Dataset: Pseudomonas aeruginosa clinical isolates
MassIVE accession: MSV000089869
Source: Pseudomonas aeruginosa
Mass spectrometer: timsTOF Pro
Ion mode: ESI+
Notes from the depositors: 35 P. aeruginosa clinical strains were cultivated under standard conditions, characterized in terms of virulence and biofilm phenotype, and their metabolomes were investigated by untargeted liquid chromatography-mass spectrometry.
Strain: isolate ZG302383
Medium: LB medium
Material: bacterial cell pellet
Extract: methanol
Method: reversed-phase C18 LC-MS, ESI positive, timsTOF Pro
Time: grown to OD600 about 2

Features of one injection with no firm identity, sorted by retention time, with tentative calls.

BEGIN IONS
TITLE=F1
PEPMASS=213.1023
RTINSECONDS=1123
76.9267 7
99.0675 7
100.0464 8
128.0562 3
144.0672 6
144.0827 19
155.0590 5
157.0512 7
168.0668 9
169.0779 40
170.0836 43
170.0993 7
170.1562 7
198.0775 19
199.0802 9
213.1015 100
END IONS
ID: The ion is C13H13N2O+. A better scan would help confirm this.

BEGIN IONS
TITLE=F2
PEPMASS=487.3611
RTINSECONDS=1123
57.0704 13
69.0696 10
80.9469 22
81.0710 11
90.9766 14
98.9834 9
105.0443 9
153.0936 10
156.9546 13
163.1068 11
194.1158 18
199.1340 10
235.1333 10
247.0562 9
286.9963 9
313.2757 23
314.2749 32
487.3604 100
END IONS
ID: Low-mass fragments fit 105.0443 C6H5N2+, 69.0696 C5H9+, 57.0704 C4H9+.

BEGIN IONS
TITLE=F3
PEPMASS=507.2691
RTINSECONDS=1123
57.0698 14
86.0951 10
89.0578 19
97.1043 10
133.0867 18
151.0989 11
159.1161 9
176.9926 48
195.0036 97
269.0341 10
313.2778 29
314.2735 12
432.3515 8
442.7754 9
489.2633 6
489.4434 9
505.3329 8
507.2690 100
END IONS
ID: Low-mass fragments fit 133.0867 C6H13O3+, 57.0698 C4H9+. Commonly read as 133.0867 (polyethylene glycol unit), though other structures fit.

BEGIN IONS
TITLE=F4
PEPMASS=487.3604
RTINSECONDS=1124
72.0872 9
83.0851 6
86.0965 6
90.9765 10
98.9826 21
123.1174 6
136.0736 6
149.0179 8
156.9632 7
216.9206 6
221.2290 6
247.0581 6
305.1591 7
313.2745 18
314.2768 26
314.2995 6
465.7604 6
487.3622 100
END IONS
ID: Low-mass fragments fit 123.1174 C9H15+, 86.0965 C5H12N+, 83.0851 C6H11+. Commonly read as 86.0965 (leucine or isoleucine immonium), though other structures fit.

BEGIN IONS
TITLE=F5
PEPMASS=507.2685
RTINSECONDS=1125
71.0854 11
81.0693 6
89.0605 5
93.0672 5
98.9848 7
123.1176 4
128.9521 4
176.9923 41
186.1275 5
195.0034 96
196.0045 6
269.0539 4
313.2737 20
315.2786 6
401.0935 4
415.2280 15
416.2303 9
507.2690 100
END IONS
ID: Assigned ions: 195.0034 C3H9NaO6P+, 176.9923 C3H7NaO5P+. A weak lead: LPG 16:0, C22H45O9P, [M+Na]+. Estimated probability 0.54.

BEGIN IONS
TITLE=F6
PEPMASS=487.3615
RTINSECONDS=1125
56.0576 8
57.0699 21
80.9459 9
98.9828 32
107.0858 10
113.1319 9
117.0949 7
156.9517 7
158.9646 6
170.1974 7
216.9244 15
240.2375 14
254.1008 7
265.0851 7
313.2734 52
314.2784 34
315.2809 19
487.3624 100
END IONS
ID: Low-mass fragments fit 113.1319 C8H17+, 107.0858 C8H11+, 57.0699 C4H9+.

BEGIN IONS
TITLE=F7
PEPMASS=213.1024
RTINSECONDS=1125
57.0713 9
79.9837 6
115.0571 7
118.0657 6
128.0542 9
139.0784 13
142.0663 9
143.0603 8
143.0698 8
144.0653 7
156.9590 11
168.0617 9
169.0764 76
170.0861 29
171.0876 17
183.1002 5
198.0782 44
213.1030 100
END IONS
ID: Likely formula C13H12N2O ([M+H]+, ion C13H13N2O+). A better scan would help confirm this. Estimated probability 0.81.
Structure candidates for C13H12N2O [M+H]+, most likely first: Harmine, COc1ccc2c(c1)[nH]c1c(C)nccc12 (0.27); 6-Methoxyharman, COc1ccc2[nH]c3c(C)nccc3c2c1 (0.06); none of these (0.67)

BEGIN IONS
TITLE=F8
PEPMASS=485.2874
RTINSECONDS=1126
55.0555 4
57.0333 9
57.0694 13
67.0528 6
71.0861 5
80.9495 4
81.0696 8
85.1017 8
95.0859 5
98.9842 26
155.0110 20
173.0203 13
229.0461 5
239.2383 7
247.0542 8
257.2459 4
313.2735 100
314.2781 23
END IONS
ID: A weak lead: LPG 16:0, C22H45O9P, [M+H]+. Estimated probability 0.54.

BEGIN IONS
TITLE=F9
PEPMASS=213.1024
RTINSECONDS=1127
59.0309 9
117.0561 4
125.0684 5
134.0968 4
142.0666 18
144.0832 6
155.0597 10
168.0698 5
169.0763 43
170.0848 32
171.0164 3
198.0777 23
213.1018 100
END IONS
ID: Likely formula C13H12N2O ([M+H]+, ion C13H13N2O+). A better scan would help confirm this. Estimated probability 0.84.
Structure candidates for C13H12N2O [M+H]+, most likely first: Harmine, COc1ccc2c(c1)[nH]c1c(C)nccc12 (0.35); 6-Methoxyharman, COc1ccc2[nH]c3c(C)nccc3c2c1 (0.12); none of these (0.53)

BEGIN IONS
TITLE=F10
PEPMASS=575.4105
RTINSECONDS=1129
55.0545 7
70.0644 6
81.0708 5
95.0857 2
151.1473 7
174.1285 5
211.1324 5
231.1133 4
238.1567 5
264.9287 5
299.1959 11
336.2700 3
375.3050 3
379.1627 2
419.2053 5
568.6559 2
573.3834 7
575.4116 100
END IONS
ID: Low-mass fragments fit 174.1285 C12H16N+, 95.0857 C7H11+, 55.0545 C4H7+.

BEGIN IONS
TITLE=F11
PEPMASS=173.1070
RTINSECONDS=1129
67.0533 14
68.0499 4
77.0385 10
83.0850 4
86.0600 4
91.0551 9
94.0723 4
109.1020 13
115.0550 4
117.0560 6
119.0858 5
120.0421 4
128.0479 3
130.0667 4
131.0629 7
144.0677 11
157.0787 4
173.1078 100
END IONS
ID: Assigned ions: 119.0858 C9H11+, 91.0551 C7H7+, 77.0385 C6H5+. Ion formula probably C11H13N2+.

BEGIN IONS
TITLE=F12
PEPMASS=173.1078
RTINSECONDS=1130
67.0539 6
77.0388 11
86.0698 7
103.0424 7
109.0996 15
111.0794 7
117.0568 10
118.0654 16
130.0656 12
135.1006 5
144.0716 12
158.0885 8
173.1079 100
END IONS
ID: Main product ions: 130.0656 C9H8N+, 118.0654 C8H8N+. Ion formula probably C11H13N2+. Estimated probability 0.64.

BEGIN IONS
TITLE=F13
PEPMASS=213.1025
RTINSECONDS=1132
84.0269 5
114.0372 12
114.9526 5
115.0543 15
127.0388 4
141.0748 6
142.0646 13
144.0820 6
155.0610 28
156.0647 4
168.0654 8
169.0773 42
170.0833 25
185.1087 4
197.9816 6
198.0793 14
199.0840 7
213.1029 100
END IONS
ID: Neutral losses: CO to 185.1087. Likely formula C13H12N2O ([M+H]+, ion C13H13N2O+). A better scan would help confirm this. Estimated probability 0.88.
Structure candidates for C13H12N2O [M+H]+, most likely first: Harmine, COc1ccc2c(c1)[nH]c1c(C)nccc12 (0.39); 6-Methoxyharman, COc1ccc2[nH]c3c(C)nccc3c2c1 (0.11); none of these (0.50)

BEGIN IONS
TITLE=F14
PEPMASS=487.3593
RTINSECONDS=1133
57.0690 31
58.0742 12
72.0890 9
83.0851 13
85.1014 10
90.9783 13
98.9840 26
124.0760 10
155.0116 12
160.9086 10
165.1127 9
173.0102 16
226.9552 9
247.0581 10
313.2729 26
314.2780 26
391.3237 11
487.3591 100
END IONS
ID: Low-mass fragments fit 124.0760 C7H10NO+, 85.1014 C6H13+, 83.0851 C6H11+.

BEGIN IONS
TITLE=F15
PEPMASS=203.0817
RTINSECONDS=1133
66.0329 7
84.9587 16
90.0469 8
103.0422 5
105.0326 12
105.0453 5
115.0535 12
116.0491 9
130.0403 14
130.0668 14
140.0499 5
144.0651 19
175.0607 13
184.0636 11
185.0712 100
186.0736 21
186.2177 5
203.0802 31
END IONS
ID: Neutral losses: H2O to 185.0712. [M+H]+ of C11H10N2O2, probably Vasicinone, O=c1c2ccccc2nc2n1CCC2O. Likely class: Diazanaphthalenes. Estimated probability 0.71.
Structure candidates for C11H10N2O2 [M+H]+, most likely first: Vasicinone, O=c1c2ccccc2nc2n1CCC2O (0.71); none of these (0.29)

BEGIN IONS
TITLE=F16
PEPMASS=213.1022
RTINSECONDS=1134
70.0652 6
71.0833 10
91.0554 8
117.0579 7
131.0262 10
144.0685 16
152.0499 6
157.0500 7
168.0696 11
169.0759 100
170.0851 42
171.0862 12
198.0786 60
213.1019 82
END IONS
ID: [M+H]+ of C13H12N2O, probably Harmine, COc1ccc2c(c1)[nH]c1c(C)nccc12. Estimated probability 0.85.
Structure candidates for C13H12N2O [M+H]+, most likely first: Harmine, COc1ccc2c(c1)[nH]c1c(C)nccc12 (0.85); none of these (0.15)

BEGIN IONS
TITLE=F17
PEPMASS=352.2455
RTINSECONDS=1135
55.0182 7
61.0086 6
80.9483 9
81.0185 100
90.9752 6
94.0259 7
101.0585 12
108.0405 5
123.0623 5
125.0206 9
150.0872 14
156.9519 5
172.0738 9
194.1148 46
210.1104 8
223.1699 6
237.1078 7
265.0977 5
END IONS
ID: Likely formula C18H35NO4 ([M+Na]+, ion C18H35NNaO4+). Estimated probability 0.72.
Structure candidates for C18H35NO4 [M+Na]+, most likely first: CCCCCCCCC1OOC(CCCCCCCC(N)=O)O1 (in silico) (0.19); none of these (0.81)

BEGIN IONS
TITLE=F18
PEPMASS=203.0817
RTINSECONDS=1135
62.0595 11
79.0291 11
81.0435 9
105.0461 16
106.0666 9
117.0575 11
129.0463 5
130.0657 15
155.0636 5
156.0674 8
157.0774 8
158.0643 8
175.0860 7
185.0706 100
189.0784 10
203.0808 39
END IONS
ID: Neutral losses: H2O to 185.0706. Fragment formulas: 185.0706 C11H9N2O+, 130.0657 C9H8N+, 79.0291 C4H3N2+. Tentatively Vasicinone, O=c1c2ccccc2nc2n1CCC2O or a related isomer (C11H10N2O2, [M+H]+). Likely class: Diazanaphthalenes. Estimated probability 0.60.
Structure candidates for C11H10N2O2 [M+H]+, most likely first: Vasicinone, O=c1c2ccccc2nc2n1CCC2O (0.47); none of these (0.53)

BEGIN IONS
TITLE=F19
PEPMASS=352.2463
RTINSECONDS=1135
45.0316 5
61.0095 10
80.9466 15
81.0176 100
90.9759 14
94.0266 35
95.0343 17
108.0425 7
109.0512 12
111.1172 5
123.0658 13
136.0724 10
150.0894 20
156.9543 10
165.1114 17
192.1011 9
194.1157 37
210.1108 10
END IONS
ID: Likely formula C18H35NO4 ([M+Na]+, ion C18H35NNaO4+). Estimated probability 0.74.
Structure candidates for C18H35NO4 [M+Na]+, most likely first: CCCCCCCCC1OOC(CCCCCCCC(N)=O)O1 (in silico) (0.19); none of these (0.81)

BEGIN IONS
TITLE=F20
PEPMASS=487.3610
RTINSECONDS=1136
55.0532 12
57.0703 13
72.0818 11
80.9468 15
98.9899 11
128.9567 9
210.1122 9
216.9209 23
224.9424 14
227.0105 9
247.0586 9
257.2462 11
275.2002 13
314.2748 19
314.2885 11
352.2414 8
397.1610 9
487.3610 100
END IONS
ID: Low-mass fragments fit 57.0703 C4H9+.

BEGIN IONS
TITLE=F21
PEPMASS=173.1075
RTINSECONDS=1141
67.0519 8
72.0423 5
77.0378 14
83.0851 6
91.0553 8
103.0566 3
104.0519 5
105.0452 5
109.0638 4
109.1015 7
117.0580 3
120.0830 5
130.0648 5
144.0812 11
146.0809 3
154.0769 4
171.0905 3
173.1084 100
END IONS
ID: Neutral losses: C5H8 to 105.0452. The ion is C11H13N2+.

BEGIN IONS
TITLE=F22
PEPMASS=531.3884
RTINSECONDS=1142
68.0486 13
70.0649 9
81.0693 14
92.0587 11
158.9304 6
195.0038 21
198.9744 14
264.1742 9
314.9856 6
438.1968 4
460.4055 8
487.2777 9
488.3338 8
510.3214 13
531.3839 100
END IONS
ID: Low-mass fragments fit 81.0693 C6H9+, 70.0649 C4H8N+. Commonly read as 70.0649 (proline immonium), though other structures fit.

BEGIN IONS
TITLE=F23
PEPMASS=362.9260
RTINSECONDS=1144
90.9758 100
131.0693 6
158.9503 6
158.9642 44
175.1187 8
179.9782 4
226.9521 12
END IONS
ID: Probably not a sample metabolite as such: salt cluster ion, C5H5O10Na6+. Estimated probability 0.94.

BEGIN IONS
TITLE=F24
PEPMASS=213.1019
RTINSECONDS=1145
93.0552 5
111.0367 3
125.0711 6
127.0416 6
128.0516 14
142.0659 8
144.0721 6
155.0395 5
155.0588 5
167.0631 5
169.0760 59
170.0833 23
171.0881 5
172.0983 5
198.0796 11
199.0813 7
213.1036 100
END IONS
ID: Likely formula C13H12N2O ([M+H]+, ion C13H13N2O+). A better scan would help confirm this. Estimated probability 0.85.
Structure candidates for C13H12N2O [M+H]+, most likely first: Harmine, COc1ccc2c(c1)[nH]c1c(C)nccc12 (0.26); 6-Methoxyharman, COc1ccc2[nH]c3c(C)nccc3c2c1 (0.13); 7-methoxy-1-methyl-2H-pyrido[3,4-b]indole, COc1ccc2c3cc[nH]c(C)c-3nc2c1 (0.07); none of these (0.54)

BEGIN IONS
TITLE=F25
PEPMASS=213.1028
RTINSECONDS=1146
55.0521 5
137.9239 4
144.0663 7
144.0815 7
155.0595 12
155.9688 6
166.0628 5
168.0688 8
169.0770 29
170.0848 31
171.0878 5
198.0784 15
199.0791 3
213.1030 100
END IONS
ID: Fragment formulas: 169.0770 C11H9N2+, 144.0815 C10H10N+. [M+H]+ of C13H12N2O, probably Harmine, COc1ccc2c(c1)[nH]c1c(C)nccc12. Likely class: Harmala alkaloids. Estimated probability 0.86.
Structure candidates for C13H12N2O [M+H]+, most likely first: Harmine, COc1ccc2c(c1)[nH]c1c(C)nccc12 (0.86); none of these (0.14)
